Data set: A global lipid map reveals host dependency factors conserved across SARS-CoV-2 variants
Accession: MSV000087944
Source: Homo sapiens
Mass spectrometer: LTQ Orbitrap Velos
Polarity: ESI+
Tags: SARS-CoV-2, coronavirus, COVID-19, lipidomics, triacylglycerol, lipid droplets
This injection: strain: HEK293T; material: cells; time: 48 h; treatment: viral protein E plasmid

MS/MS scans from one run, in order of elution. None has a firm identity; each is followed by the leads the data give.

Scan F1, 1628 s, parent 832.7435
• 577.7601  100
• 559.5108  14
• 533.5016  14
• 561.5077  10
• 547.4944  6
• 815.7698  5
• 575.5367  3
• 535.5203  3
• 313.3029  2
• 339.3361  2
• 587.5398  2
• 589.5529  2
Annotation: Ion formula probably C52H98NO6+. Some main peaks are unassigned, so the spectrum may be mixed.

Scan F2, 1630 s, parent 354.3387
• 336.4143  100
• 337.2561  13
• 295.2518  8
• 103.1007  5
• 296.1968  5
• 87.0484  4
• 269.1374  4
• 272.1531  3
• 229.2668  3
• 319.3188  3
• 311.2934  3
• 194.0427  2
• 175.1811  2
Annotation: Ion formula probably C22H44NO2+. Some main peaks are unassigned, so the spectrum may be mixed.

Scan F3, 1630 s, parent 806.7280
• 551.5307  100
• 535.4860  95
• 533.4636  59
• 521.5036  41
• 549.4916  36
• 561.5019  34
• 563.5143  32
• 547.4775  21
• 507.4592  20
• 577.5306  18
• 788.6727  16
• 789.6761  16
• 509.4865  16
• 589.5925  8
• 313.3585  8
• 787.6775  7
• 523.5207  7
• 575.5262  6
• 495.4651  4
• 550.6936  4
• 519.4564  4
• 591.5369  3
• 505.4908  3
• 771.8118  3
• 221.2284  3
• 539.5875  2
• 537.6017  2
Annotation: The ion is C50H96NO6+.

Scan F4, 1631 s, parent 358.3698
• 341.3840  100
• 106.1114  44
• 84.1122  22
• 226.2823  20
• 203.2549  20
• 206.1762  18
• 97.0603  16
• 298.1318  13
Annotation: Ion formula probably C22H48NO2+.

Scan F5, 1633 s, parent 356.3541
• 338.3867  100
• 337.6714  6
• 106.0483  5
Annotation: The ion is C22H46NO2+. Some main peaks are unassigned, so the spectrum may be mixed.

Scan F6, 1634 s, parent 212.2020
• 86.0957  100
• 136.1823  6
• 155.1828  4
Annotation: Ion formula probably C13H26NO+.

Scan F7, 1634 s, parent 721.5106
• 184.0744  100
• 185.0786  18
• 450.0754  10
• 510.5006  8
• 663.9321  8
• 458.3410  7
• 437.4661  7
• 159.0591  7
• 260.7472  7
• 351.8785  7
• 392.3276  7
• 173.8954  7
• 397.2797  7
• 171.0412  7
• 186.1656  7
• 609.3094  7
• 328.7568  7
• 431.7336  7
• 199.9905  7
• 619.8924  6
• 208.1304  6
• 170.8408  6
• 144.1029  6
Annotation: By mass alone: 171.0412 C6H7N2O4+, 144.1029 C7H14NO2+.

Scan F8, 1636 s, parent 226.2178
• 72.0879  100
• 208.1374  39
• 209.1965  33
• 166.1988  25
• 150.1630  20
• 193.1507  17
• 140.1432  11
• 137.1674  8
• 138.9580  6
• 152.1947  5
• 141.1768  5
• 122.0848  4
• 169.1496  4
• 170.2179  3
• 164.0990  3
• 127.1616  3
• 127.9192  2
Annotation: Ion formula probably C14H28NO+. This scan alone may not settle the call. Some main peaks are unassigned, so the spectrum may be mixed.

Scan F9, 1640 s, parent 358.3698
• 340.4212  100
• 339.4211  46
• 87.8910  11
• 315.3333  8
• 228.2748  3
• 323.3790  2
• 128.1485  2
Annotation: Ion formula probably C22H48NO2+.

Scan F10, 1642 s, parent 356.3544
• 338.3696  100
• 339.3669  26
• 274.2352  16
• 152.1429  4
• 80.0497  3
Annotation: Ion formula probably C22H46NO2+. Some main peaks are unassigned, so the spectrum may be mixed.

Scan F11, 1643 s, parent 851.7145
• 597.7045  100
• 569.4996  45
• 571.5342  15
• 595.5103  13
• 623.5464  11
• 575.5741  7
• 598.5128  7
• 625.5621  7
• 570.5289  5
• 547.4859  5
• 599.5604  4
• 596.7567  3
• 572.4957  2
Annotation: The ion is C53H96NaO6+. This scan alone may not settle the call. Some main peaks are unassigned, so the spectrum may be mixed.

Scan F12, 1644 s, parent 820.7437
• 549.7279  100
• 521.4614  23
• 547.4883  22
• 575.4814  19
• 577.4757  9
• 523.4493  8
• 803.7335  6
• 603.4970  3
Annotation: Ion formula probably C51H98NO6+.

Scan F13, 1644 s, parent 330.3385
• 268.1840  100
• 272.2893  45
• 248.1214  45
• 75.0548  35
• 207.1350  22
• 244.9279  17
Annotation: Ion C20H44NO2+, likely [M+NH4]+ of C20H40O2; structure open. Some main peaks are unassigned, so the spectrum may be mixed.

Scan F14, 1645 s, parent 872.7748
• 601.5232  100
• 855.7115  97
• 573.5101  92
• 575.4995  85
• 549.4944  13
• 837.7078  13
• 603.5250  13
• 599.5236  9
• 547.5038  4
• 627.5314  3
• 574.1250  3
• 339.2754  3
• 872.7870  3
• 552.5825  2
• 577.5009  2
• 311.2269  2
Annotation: Ion C55H102NO6+, likely [M+NH4]+ of C55H98O6; structure open.

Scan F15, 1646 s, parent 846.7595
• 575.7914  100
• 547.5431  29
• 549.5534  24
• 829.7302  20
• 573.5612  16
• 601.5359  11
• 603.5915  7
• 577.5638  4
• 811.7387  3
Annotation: Ion formula probably C53H100NO6+.

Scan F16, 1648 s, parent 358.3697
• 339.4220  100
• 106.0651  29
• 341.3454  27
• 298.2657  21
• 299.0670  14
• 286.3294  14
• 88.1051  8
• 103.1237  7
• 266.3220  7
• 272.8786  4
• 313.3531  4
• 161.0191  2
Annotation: Ion formula probably C22H48NO2+.

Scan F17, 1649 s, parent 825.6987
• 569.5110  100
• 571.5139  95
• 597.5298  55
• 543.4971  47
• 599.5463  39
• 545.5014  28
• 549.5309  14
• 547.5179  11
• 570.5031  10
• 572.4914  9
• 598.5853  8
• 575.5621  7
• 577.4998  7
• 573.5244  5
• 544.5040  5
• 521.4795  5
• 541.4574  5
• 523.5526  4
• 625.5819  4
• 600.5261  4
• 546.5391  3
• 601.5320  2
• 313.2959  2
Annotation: The ion is C51H94NaO6+. This scan alone may not settle the call.

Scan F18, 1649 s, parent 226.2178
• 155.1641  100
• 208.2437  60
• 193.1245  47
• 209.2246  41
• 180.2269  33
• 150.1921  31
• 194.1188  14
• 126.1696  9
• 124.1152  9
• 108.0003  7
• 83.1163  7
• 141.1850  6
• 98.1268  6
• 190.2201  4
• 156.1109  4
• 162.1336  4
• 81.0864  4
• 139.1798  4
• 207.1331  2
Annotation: Ion formula probably C14H28NO+. This scan alone may not settle the call. Some main peaks are unassigned, so the spectrum may be mixed.

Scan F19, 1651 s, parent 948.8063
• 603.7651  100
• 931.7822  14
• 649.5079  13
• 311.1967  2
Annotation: Ion formula probably C61H106NO6+.
